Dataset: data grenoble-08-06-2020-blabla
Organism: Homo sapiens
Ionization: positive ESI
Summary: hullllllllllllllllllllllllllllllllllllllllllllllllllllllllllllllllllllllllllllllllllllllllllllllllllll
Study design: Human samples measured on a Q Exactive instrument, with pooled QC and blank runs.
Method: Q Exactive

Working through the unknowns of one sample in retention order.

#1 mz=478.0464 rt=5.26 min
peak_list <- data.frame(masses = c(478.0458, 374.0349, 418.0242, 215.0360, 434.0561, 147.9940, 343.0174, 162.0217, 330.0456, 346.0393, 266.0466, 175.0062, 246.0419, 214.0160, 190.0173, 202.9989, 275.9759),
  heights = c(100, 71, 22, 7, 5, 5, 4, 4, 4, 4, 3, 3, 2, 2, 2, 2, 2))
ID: Composition C16H17N5NaO7S2+; not identified further. Another ion of the same compound would help confirm this.

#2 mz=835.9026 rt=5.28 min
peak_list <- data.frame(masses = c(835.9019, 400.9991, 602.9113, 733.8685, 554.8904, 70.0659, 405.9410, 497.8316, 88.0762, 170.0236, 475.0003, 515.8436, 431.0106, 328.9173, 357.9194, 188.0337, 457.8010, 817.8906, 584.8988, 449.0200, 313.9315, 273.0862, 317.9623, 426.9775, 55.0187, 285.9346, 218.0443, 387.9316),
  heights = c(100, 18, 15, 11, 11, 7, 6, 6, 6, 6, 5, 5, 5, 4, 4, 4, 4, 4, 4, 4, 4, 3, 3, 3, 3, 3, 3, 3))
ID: By mass alone: 88.0762 C4H10NO+, 70.0659 C4H8N+.

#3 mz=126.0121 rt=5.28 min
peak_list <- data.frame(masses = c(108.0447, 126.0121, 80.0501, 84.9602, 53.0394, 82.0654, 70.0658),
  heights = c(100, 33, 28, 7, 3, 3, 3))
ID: Unknown.

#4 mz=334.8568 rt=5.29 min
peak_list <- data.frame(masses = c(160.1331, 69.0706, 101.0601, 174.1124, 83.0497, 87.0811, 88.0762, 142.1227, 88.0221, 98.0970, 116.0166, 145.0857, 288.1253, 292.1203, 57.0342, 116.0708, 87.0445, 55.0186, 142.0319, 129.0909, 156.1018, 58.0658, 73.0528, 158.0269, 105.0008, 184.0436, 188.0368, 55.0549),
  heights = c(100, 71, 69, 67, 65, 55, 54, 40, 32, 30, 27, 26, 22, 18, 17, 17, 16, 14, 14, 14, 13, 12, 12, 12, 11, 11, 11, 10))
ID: By mass alone: 116.0708 C5H10NO2+, 101.0601 C5H9O2+, 98.0970 C6H12N+, 88.0762 C4H10NO+, 87.0811 C5H11O+, 83.0497 C5H7O+, 69.0706 C5H9+, 57.0342 C3H5O+.

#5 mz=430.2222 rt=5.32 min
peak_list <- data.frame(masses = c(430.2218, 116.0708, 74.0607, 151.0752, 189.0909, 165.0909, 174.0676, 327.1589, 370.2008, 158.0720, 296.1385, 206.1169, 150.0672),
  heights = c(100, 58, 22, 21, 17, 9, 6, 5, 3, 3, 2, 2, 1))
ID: [M]+ of C24H32NO6; best candidate, uncertain: COc1ccc(CC2c3cc(OC)c(OC)cc3CC[N+]2(C)CCC(=O)[O-])cc1OC. Estimated probability 0.51.
Structure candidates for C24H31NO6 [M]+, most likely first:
  COc1ccc(CC2c3cc(OC)c(OC)cc3CC[N+]2(C)CCC(=O)[O-])cc1OC: 0.51
  none of these: 0.49

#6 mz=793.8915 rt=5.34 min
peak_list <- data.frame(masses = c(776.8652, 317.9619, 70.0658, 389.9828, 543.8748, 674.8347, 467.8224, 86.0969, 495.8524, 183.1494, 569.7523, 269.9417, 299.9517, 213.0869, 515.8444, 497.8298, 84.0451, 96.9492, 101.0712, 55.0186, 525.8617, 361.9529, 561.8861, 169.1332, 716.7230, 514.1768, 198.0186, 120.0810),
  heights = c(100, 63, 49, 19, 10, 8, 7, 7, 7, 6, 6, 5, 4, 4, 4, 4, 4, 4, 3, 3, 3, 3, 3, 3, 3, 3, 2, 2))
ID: By mass alone: 86.0969 C5H12N+, 70.0658 C4H8N+.

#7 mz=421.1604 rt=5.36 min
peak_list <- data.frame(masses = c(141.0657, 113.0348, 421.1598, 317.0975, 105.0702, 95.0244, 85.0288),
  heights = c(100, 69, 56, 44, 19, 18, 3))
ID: Ion C20H25N2O8+, likely [M+H]+ of C20H24N2O8; structure open. Estimated probability 0.86.

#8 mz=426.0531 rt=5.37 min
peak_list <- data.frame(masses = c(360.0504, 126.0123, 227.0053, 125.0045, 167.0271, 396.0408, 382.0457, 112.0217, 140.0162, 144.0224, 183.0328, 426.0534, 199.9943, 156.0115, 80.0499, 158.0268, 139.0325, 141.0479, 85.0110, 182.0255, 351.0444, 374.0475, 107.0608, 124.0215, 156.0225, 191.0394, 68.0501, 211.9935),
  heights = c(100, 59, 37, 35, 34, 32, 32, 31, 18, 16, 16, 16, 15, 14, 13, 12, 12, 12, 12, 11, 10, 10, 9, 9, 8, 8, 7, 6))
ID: Ion C15H16N5O6S2+, likely [M+H]+ of C15H15N5O6S2; structure open. Estimated probability 0.89.
Structure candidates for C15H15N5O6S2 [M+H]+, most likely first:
  CN=C(C(=O)NC1C(=O)N2C(C(=O)O)=C(COC(C)=O)CSC12)c1csnn1: 0.18
  CON=C(C(=O)NC1C(=O)N2C(C(=O)O)=C(C)CSC12)c1csc(NC=O)n1 (in silico): 0.06
  none of these: 0.76

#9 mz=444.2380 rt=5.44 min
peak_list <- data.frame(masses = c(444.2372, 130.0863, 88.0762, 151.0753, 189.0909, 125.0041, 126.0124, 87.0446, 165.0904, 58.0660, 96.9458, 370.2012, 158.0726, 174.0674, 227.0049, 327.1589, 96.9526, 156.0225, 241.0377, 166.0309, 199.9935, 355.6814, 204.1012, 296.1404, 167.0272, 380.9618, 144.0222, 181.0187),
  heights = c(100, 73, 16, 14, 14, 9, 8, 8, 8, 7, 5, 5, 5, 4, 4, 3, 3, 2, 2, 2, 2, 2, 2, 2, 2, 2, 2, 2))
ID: Best ion formula, uncertain: C25H34NO6+. Estimated probability 0.82.
Structure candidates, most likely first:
  COC(=O)CC[N+]1(C)CCc2cc(OC)c(OC)cc2C1Cc1ccc(OC)c(OC)c1 as [M]+: 0.30
  COc1ccc(CC2c3cc(OC)c(OC)cc3CCN2CCCOC(C)=O)cc1OC as [M+H]+: 0.12
  CCOC(=O)CCN1CCc2cc(OC)c(OC)cc2C1Cc1ccc(OC)c(OC)c1 as [M+H]+: 0.10
  COC(=O)CCCN1CCc2cc(OC)c(OC)cc2C1Cc1ccc(OC)c(OC)c1 as [M+H]+: 0.05
  none of these: 0.43

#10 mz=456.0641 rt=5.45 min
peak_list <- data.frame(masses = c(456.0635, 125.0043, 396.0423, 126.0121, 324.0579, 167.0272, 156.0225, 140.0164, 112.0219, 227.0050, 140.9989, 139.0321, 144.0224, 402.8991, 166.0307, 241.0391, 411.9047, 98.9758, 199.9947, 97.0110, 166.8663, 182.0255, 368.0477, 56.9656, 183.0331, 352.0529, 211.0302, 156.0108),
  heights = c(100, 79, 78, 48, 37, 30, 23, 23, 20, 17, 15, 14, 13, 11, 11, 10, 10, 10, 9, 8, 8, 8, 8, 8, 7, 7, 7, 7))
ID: [M+H]+ of C16H17N5O7S2; best candidate, uncertain: cefotaxime, CON=C(C(=O)NC1C(=O)N2C(C(=O)O)=C(COC(C)=O)CSC12)c1csc(=N)[nH]1. Estimated probability 0.59.
Structure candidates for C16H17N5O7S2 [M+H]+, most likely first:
  cefotaxime, CON=C(C(=O)NC1C(=O)N2C(C(=O)O)=C(COC(C)=O)CSC12)c1csc(=N)[nH]1: 0.59
  CC(=O)OCC1=CN2C(=O)C(NC(=O)C(=NOCC(=O)O)c3csc(N)n3)C2SC1: 0.07
  CON=C(C(=O)NC1C(=O)N2C=C(C(=O)O)C(COC(C)=O)SC12)c1csc(N)n1: 0.06
  CON=C(C(=O)NC1C(=O)N2C(C(=O)O)=C(C)C(OC(C)=O)SC12)c1csc(N)n1: 0.05
  none of these: 0.23

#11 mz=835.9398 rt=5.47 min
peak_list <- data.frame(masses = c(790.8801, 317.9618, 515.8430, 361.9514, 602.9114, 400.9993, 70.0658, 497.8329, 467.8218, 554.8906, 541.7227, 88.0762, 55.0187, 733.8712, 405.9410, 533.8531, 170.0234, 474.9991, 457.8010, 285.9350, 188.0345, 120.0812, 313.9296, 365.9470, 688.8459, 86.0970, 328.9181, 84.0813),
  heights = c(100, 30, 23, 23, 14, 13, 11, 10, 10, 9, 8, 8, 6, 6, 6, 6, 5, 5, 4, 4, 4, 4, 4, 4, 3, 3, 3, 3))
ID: By mass alone: 88.0762 C4H10NO+, 70.0658 C4H8N+.

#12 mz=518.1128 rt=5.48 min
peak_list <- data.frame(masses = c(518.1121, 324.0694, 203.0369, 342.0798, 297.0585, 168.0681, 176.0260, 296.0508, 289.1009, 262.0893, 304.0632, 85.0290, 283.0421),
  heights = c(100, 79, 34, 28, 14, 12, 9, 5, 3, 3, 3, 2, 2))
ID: [M+H]+ of C24H21ClFN3O7; a weak lead is 1-hydroxymidazolam beta-glucuronide, O=C(O)C1OC(OCc2ncc3n2-c2ccc(Cl)cc2C(c2ccccc2F)=NC3)C(O)C(O)C1O or something close to it. Estimated probability 0.61.
Structure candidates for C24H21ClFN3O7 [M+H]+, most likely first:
  1-hydroxymidazolam beta-glucuronide, O=C(O)C1OC(OCc2ncc3n2-c2ccc(Cl)cc2C(c2ccccc2F)=NC3)C(O)C(O)C1O: 0.61
  O=C(O)C1OC(OCc2cnc3n2-c2ccc(Cl)cc2C(c2ccccc2F)=NC3)C(O)C(O)C1O: 0.08
  4-hydroxymidazolam beta-glucuronide, Cc1ncc2n1-c1ccc(Cl)cc1C(c1ccccc1F)=NC2OC1OC(C(=O)O)C(O)C(O)C1O: 0.07
  none of these: 0.24

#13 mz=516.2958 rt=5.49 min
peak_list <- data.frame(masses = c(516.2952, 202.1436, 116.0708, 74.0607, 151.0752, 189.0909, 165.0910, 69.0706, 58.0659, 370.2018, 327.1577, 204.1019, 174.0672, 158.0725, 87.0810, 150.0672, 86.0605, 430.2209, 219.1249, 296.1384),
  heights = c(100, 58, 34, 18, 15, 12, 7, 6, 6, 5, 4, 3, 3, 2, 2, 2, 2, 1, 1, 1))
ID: Likely COc1ccc(CC2c3cc(OC)c(OC)cc3CC[N+]2(C)CCC(=O)OCCCCCO)cc1OC (C29H42NO7, [M]+). Estimated probability 0.75.
Structure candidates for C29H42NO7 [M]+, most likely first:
  COc1ccc(CC2c3cc(OC)c(OC)cc3CC[N+]2(C)CCC(=O)OCCCCCO)cc1OC: 0.75
  none of these: 0.25

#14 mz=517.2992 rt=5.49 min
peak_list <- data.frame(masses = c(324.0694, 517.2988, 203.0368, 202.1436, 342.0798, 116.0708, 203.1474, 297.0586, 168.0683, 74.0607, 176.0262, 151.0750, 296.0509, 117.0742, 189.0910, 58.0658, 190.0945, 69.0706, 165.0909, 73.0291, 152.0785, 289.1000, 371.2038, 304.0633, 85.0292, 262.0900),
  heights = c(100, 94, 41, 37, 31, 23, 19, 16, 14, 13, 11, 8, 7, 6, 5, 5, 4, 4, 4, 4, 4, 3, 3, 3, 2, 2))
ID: Composition C29H42NO7+; not identified further. The selected precursor is its M+1 isotope peak.

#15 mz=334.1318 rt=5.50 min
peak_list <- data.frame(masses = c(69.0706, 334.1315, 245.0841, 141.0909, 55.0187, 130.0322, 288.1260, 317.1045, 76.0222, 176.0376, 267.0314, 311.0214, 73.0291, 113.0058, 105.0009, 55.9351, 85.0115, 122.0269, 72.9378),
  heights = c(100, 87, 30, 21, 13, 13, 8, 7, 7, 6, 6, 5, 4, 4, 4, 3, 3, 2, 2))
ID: Ion C14H24NO6S+, likely [M+H]+ of C14H23NO6S; structure open. Estimated probability 0.76.
Structure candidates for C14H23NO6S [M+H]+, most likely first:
  C=CC(=O)OCCCCCOC(=O)CCSCC(N)C(=O)O (in silico): 0.19
  none of these: 0.81

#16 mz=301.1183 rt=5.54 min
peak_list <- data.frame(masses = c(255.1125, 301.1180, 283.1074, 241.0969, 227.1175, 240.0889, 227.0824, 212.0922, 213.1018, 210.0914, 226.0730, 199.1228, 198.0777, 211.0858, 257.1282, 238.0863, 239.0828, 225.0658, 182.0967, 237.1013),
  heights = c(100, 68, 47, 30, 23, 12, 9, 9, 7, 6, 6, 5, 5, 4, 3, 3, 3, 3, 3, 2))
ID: Ion C16H17N2O4+, likely [M+H]+ of C16H16N2O4; structure open.

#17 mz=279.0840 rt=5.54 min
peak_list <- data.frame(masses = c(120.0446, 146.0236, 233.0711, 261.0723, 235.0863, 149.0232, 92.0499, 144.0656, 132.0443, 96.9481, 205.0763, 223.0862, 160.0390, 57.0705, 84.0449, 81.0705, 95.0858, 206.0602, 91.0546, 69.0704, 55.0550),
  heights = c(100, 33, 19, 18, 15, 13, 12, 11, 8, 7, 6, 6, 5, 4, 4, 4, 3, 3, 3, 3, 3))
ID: By mass alone: 144.0656 C6H10NO3+, 132.0443 C8H6NO+, 92.0499 C6H6N+.

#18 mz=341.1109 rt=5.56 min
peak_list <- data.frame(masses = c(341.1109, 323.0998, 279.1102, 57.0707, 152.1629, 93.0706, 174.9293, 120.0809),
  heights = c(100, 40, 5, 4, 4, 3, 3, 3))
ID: Composition C16H18N2NaO5+; not identified further. Another ion of the same compound would help confirm this.

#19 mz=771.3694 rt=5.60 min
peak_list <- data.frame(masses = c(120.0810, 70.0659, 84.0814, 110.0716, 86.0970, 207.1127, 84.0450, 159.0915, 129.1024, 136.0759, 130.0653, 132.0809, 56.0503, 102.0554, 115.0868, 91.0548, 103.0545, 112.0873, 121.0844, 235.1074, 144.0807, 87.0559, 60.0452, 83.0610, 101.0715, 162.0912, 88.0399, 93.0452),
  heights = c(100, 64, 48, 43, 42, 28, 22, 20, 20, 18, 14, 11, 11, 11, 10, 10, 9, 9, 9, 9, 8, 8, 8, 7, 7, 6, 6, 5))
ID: By mass alone: 136.0759 C8H10NO+, 129.1024 C6H13N2O+, 120.0810 C8H10N+, 110.0716 C5H8N3+, 86.0970 C5H12N+, 84.0814 C5H10N+, 84.0450 C4H6NO+, 70.0659 C4H8N+.
